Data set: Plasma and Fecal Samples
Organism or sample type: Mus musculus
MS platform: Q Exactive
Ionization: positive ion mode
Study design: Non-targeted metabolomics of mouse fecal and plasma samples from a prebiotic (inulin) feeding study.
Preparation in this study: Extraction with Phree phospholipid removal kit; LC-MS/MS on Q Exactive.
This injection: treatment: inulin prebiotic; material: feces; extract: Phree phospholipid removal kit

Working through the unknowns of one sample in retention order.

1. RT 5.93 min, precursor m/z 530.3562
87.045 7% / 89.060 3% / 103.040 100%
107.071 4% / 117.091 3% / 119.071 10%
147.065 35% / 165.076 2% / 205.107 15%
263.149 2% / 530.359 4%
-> Low-mass fragments fit 119.071 C5H11O3+, 103.040 C4H7O3+, 87.045 C4H7O2+.

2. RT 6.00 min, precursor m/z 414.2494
95.086 18% C7H11+ / 97.102 9% C7H13+ / 107.086 9% C8H11+
170.118 24% C9H16NO2+ / 184.133 26% C10H18NO2+ / 226.144 22% C12H20NO3+
227.128 10% C12H19O4+ / 254.199 10% / 336.217 16% C19H30NO4+ (C2H6O3 lost)
354.227 15% C19H32NO5+ (C2H4O2 lost) / 378.228 28% C21H32NO5+ (2 H2O lost) / 396.238 100% C21H34NO6+ (H2O lost)
396.296 26% / 414.248 74% precursor
-> C21H36NO7+; most likely C21H35NO7 as [M+H]+. No structure assigned. A better scan would help confirm this. (p = 0.77)

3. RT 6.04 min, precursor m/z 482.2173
105.070 7% C8H9+ / 107.050 8% C7H7O+ / 110.072 67%
133.065 100% C9H9O+ / 152.071 7% C8H10NO2+ / 156.077 78%
161.060 10% C10H9O2+ / 170.081 13% C8H12NO3+ / 255.102 30% C16H15O3+
309.113 7% C19H17O4+ / 327.123 21% C19H19O5+ / 353.139 12% C21H21O5+
429.170 17% C27H25O5+ (2 H2O + NH3 lost) / 447.181 16% C27H27O6+ (H2O + NH3 lost)
-> C27H32NO7+; most likely C27H28O7 as [M+NH4]+. No structure assigned. (p = 0.77)

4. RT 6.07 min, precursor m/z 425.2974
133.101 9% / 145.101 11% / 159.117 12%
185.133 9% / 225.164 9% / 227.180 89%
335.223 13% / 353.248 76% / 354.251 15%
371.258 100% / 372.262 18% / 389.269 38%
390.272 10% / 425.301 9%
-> Low-mass fragments fit 159.117 C12H15+, 145.101 C11H13+, 133.101 C10H13+.

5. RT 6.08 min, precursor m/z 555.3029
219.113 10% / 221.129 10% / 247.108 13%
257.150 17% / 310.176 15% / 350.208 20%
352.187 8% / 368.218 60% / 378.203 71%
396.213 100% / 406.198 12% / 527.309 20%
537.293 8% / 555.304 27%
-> Losses from the precursor: CO to 527.309. Tentative formulas, best first: C26H43N4O9+, score 0.34.

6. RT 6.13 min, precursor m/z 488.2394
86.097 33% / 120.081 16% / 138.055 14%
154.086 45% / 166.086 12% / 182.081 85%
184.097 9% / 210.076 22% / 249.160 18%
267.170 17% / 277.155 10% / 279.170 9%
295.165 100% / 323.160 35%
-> Tentative formulas, best first: C25H34N3O7+, score 0.73. The first would be C25H33N3O7 as [M+H]+. Under C25H34N3O7+: assigned ions: 323.160 C16H23N2O5+, 295.165 C15H23N2O4+, 279.170 C15H23N2O3+, 277.155 C15H21N2O3+, 267.170 C14H23N2O3+, 249.160 C14H21N2O2+, 210.076 C10H12NO4+, 184.097 C9H14NO3+, 182.081 C9H12NO3+, 166.086 C9H12NO2+, 154.086 C8H12NO2+, 138.055 C7H8NO2+, 120.081 C8H10N+, 86.097 C5H12N+.

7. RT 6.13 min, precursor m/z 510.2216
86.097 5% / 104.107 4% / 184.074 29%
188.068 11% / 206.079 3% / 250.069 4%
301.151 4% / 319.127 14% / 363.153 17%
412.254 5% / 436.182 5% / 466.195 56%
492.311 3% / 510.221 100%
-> Low-mass fragments fit 104.107 C5H14NO+, 86.097 C5H12N+.

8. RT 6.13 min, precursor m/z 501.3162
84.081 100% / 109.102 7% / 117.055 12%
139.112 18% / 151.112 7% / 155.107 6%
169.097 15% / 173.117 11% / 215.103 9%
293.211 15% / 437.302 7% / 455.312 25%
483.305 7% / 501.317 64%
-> Losses from the precursor: CH2O2 to 455.312. Tentative formulas, best first: C25H45N2O8+, score 0.82. The first would be C25H44N2O8 as [M+H]+. Under C25H45N2O8+: assigned ions: 483.305 C25H43N2O7+, 455.312 C24H43N2O6+, 437.302 C24H41N2O5+, 293.211 C18H29O3+, 215.103 C9H15N2O4+, 173.117 C9H17O3+, 169.097 C8H13N2O2+, 155.107 C9H15O2+, 151.112 C10H15O+, 139.112 C9H15O+, 117.055 C5H9O3+, 109.102 C8H13+, 84.081 C5H10N+.

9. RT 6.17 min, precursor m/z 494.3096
81.071 21% C6H9+ / 86.061 34% C4H8NO+ / 136.076 20% C8H10NO+
165.055 24% C9H9O3+ / 182.081 29% C9H12NO3+ / 245.154 74% C16H21O2+
258.185 57% C17H24NO+ / 277.216 42% C18H29O2+ / 287.164 100% C18H23O3+
304.191 69% C18H26NO3+ / 312.196 47% / 330.207 27% C20H28NO3+
376.212 26% C21H30NO5+ / 412.284 22% C26H38NO3+ (CH6O4 lost)
-> C27H44NO7+; most likely C27H43NO7 as [M+H]+. No structure assigned. (p = 0.88)

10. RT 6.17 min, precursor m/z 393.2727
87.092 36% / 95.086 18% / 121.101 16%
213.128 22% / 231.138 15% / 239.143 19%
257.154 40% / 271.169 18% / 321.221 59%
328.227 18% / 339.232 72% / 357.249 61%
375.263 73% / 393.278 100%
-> Ion formula probably C22H37N2O4+. A better scan would help confirm this.

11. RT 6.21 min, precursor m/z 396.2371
81.071 6% C6H9+ / 84.081 3% / 95.086 6% C7H11+
109.102 5% C8H13+ / 155.107 3% / 161.133 6% C12H17+
173.118 6% C9H17O3+ / 179.143 5% C12H19O+ / 194.116 5% C9H17NNaO2+
279.232 10% C18H31O2+ / 360.270 3% / 364.210 100% C18H31NNaO5+ (CH4O lost)
378.227 12% C19H33NNaO5+ (H2O lost) / 396.237 85% precursor
-> Ion formula probably C19H35NNaO6+. (p = 0.76)

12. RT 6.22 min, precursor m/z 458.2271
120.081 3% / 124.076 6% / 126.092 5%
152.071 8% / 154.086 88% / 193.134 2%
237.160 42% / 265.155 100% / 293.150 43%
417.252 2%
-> Low-mass fragments fit 124.076 C7H10NO+. Tentative formulas, best first: C24H32N3O6+, score 0.10.

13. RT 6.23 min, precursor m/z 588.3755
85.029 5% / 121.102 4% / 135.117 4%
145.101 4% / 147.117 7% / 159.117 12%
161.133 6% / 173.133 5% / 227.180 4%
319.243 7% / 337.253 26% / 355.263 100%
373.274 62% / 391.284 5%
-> C30H54NO10+; most likely C30H50O10 as [M+NH4]+. No structure assigned. Much of the strong signal is not assigned to this ion.

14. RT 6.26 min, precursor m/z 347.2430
81.071 15% C6H9+ / 93.070 8% C7H9+ / 95.086 13% C7H11+
109.102 11% C8H13+ / 121.101 13% C9H13+ / 133.101 10% C10H13+
147.117 8% C11H15+ / 153.091 9% C9H13O2+ / 167.107 9% C10H15O2+
257.190 11% C18H25O+ (H10O5 lost) / 265.216 9% C17H29O2+ (CH6O4 lost) / 275.201 68% C18H27O2+ (H8O4 lost)
293.211 100% C18H29O3+ (3 H2O lost) / 311.222 10% C18H31O4+ (2 H2O lost)
-> C18H35O6+; most likely C18H34O6 as [M+H]+. No structure assigned. Likely class: Fatty Acyls. (p = 0.99).
Structure candidates for C18H34O6 [M+H]+, most likely first: Phloionic acid, O=C(O)CCCCCCCC(O)C(O)CCCCCCCC(=O)O 0.30; none of these 0.70

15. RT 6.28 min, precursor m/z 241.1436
83.050 24% C5H7O+ / 93.070 15% C7H9+ / 109.102 18% C8H13+
111.044 86% C6H7O2+ / 111.081 23% C7H11O+ / 135.117 34% C10H15+
145.101 21% C11H13+ (C2H8O4 lost) / 153.128 82% C10H17O+ (C3H4O3 lost) / 163.112 81% C11H15O+ (C2H6O3 lost)
173.096 18% C12H13O+ (CH8O3 lost) / 181.122 100% C11H17O2+ (C2H4O2 lost) / 191.107 69% C12H15O2+ (CH6O2 lost)
209.117 18% C12H17O3+ (CH4O lost) / 227.128 70% C12H19O4+ (CH2 lost)
-> C13H21O4+; most likely C13H20O4 as [M+H]+. No structure assigned. (p = 0.72).
Structure candidates for C13H20O4 [M+H]+, most likely first: methyl 7-(3-hydroxy-5-oxocyclopenten-1-yl)heptanoate, COC(=O)CCCCCCC1=CC(O)CC1=O 0.09; methyl 7-(2,5-dioxocyclopentyl)heptanoate, COC(=O)CCCCCCC1C(=O)CCC1=O 0.09; methyl 7-(2-methyl-5-oxo-2H-furan-4-yl)heptanoate, COC(=O)CCCCCCC1=CC(C)OC1=O 0.04; methyl 7-(4-hydroxy-5-oxocyclopenten-1-yl)heptanoate, COC(=O)CCCCCCC1=CCC(O)C1=O 0.04; none of these 0.74

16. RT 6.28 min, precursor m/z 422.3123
81.071 44% C6H9+ / 97.102 30% C7H13+ / 99.081 29% C6H11O+
123.117 25% C9H15+ / 125.096 39% C8H13O+ / 151.112 27% C10H15O+
159.117 25% C12H15+ / 161.133 25% C12H17+ / 173.118 38% C9H17O3+
177.128 28% C12H17O+ / 179.143 26% C12H19O+ / 189.112 53% C9H17O4+
195.138 47% C12H19O2+ / 277.216 100% C18H29O2+
-> Probably MG 18:1;O3, C21H40O7, as [M+NH4]+. (p = 0.83)

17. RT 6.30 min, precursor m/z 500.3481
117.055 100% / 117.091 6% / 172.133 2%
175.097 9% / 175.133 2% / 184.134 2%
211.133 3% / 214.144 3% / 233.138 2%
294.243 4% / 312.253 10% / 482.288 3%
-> Tentative formulas, best first: C29H46N3O4+, score 0.62. The first would be C29H45N3O4 as [M+H]+. Under C29H46N3O4+: assigned ions: 312.253 C18H34NO3+, 294.243 C18H32NO2+, 175.097 C8H15O4+, 117.091 C6H13O2+, 117.055 C5H9O3+.

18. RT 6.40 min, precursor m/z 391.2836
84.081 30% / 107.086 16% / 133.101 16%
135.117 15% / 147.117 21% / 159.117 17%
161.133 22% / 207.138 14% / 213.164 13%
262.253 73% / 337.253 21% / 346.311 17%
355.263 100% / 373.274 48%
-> Losses from the precursor: H2O to 373.274, 2 H2O to 355.263, 3 H2O to 337.253. Low-mass fragments fit 161.133 C12H17+, 159.117 C12H15+, 147.117 C11H15+, 135.117 C10H15+, 133.101 C10H13+, 107.086 C8H11+, 84.081 C5H10N+. Often a marker: 84.081 (lysine or pipecolate immonium); isomers are possible.

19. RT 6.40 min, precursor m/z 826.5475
159.117 4% / 195.117 3% / 243.138 5% C16H19O2+
305.227 16% C23H29+ / 309.185 4% / 323.237 25% C23H31O+
333.222 9% C24H29O+ / 351.232 67% C24H31O2+ / 369.243 61% C24H33O3+
387.253 96% C24H35O4+ / 405.264 100% C24H37O5+ / 421.163 11%
422.169 7% / 422.290 3%
-> [2M+NH4]+ of C24H36O5; a weak lead is 3a-7,12-diketo-cholanic-acid, CC(CCC(=O)O)C1CCC2C3C(=O)CC4CC(O)CCC4(C)C3CC(=O)C12C or something close to it. Likely class: Steroids and steroid derivatives. This ion alone may not settle the call. (p = 0.62)

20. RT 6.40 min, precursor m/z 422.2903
81.072 8% / 159.117 7% C12H15+ / 173.119 7%
195.118 8% / 243.138 9% / 277.217 12% C18H29O2+
305.227 30% C23H29+ / 309.185 6% C21H25O2+ / 323.237 41% C23H31O+ (CH9NO4 lost)
333.221 16% C24H29O+ (H11NO4 lost) / 351.232 100% C24H31O2+ (H9NO3 lost) / 369.243 79% C24H33O3+ (2 H2O + NH3 lost)
387.253 70% C24H35O4+ (H2O + NH3 lost) / 405.264 12% C24H37O5+ (NH3 lost)
-> [M+NH4]+ of C24H36O5; a weak lead is 3a-7,12-diketo-cholanic-acid, CC(CCC(=O)O)C1CCC2C3C(=O)CC4CC(O)CCC4(C)C3CC(=O)C12C or something close to it. Likely class: Steroids and steroid derivatives. (p = 0.62).
Structure candidates for C24H36O5 [M+NH4]+, most likely first: 3a-7,12-diketo-cholanic-acid, CC(CCC(=O)O)C1CCC2C3C(=O)CC4CC(O)CCC4(C)C3CC(=O)C12C 0.33; 3alpha-Hydroxy-1,7-dioxo-5beta-cholan-24-oic Acid, CC(CCC(=O)O)C1CCC2C3C(=O)CC4CC(O)CC(=O)C4(C)C3CCC12C 0.05; CC(CCC(=O)O)C1CCC2C3CC(=O)C4CC(=O)CCC4(C)C3CC(O)C12C 0.03; none of these 0.59

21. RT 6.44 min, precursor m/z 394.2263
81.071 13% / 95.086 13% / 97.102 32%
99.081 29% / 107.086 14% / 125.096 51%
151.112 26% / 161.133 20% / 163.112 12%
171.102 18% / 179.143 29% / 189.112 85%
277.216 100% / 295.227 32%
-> Low-mass fragments fit 161.133 C12H17+, 125.096 C8H13O+, 107.086 C8H11+, 99.081 C6H11O+, 97.102 C7H13+, 95.086 C7H11+, 81.071 C6H9+.

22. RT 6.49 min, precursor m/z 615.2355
103.040 6% C4H7O3+ / 116.071 3% / 117.034 6% C8H5O+
145.029 31% C9H5O2+ / 177.055 100% C10H9O3+ / 201.055 4%
246.113 2% / 256.060 3% / 323.091 5% C19H15O5+
422.160 6% C24H24NO6+ / 439.187 26% C24H27N2O6+
-> Ion formula probably C34H35N2O9+. (p = 0.78)

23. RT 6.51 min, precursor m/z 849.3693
145.029 17% C9H5O2+ / 147.044 100% C9H7O2+ / 177.055 97% C10H9O3+
235.144 30% C13H19N2O2+ / 261.124 20% C14H17N2O3+ / 265.155 22% C14H21N2O3+
291.134 15% C15H19N2O4+ / 293.082 11% / 307.096 22% C19H15O4+
325.107 41% C19H17O5+ / 351.087 61% / 439.187 29% C24H27N2O6+
673.324 18% C37H45N4O8+ / 703.334 13% C38H47N4O9+
-> C47H53N4O11+; most likely C47H52N4O11 as [M+H]+. No structure assigned. (p = 0.84)

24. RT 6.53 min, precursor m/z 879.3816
115.087 5% C5H11N2O+ / 145.029 14% C9H5O2+ / 177.055 100% C10H9O3+
248.129 5% C14H18NO3+ / 265.155 23% C14H21N2O3+ / 291.134 15% C15H19N2O4+
293.081 5% C18H13O4+ / 307.097 10% C19H15O4+ / 325.107 20% C19H17O5+
351.087 28% C20H15O6+ / 413.207 5% C23H29N2O5+ / 439.187 12% C24H27N2O6+
589.255 5% C33H37N2O8+ / 703.334 12% C38H47N4O9+
-> C48H55N4O12+; most likely C48H54N4O12 as [M+H]+. No structure assigned. (p = 0.88)

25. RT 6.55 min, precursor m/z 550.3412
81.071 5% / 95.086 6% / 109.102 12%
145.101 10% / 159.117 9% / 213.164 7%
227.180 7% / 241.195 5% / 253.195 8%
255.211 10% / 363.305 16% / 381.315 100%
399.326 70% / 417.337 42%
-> C27H52NO8S+; most likely C27H48O8S as [M+NH4]+. No structure assigned.

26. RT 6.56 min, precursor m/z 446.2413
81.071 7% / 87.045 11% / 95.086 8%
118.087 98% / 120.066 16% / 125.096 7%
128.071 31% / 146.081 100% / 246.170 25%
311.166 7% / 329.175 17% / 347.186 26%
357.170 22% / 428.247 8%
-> Low-mass fragments fit 146.081 C6H12NO3+, 128.071 C6H10NO2+, 125.096 C8H13O+, 120.066 C4H10NO3+, 118.087 C5H12NO2+, 95.086 C7H11+, 87.045 C4H7O2+, 81.071 C6H9+.

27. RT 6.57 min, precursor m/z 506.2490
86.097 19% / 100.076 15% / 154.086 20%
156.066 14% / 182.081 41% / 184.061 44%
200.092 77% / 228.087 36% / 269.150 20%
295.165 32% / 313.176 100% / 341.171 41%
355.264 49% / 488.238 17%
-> Losses from the precursor: H2O to 488.238. Low-mass fragments fit 100.076 C5H10NO+, 86.097 C5H12N+. Often a marker: 86.097 (leucine or isoleucine immonium); isomers are possible. Tentative formulas, best first: C25H36N3O8+, score 0.22.

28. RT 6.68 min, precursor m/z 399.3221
81.069 12% C6H9+ / 88.075 7% C4H10NO+ / 95.085 15%
109.100 9% / 121.100 6% / 135.117 7% C10H15+
149.133 5% C11H17+ / 231.211 8% / 259.206 5%
316.264 19% C21H34NO+ (CH9NO3 lost) / 334.274 20% C21H36NO2+ (CH7NO2 lost) / 363.301 100% C22H39N2O2+ (2 H2O lost)
364.285 6% C22H38NO3+ (H2O + NH3 lost) / 381.312 48% C22H41N2O3+ (H2O lost)
-> C22H43N2O4+; most likely C22H42N2O4 as [M+H]+. No structure assigned. (p = 0.78)

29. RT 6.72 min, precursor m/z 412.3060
147.117 2% / 159.117 4% C12H15+ / 161.133 2%
171.117 4% / 199.149 3% / 213.128 5% C15H17O+
213.164 5% C16H21+ / 231.138 4% / 279.210 3%
281.227 7% C21H29+ / 305.226 4% / 323.237 12% C23H31O+ (H11NO4 lost)
341.248 100% C23H33O2+ (H9NO3 lost) / 359.258 28% C23H35O3+ (2 H2O + NH3 lost)
-> [M+NH4]+ of C23H38O5; best candidate, uncertain: Norcholic acid, CC(CC(=O)O)C1CCC2C3C(O)CC4CC(O)CCC4(C)C3CC(O)C12C. Likely class: Steroids and steroid derivatives. (p = 0.53).
Structure candidates for C23H38O5 [M+NH4]+, most likely first: Norcholic acid, CC(CC(=O)O)C1CCC2C3C(O)CC4CC(O)CCC4(C)C3CC(O)C12C 0.53; CC(CCC(=O)O)C1CCC2C1C(O)CC1C2C(O)CC2CC(O)CCC21C 0.08; CC(CCC(=O)O)C1CCC2C3C(O)CC4CC(O)CCC4C3CC(O)C12C 0.05; Noravicholic acid, CC(CC(=O)O)C1C(O)CC2C3C(O)CC4CC(O)CCC4(C)C3CCC21C 0.04; CC(CCC(=O)O)C1C(O)CC2C1CCC1C2C(O)CC2CC(O)CCC21C 0.04; none of these 0.26
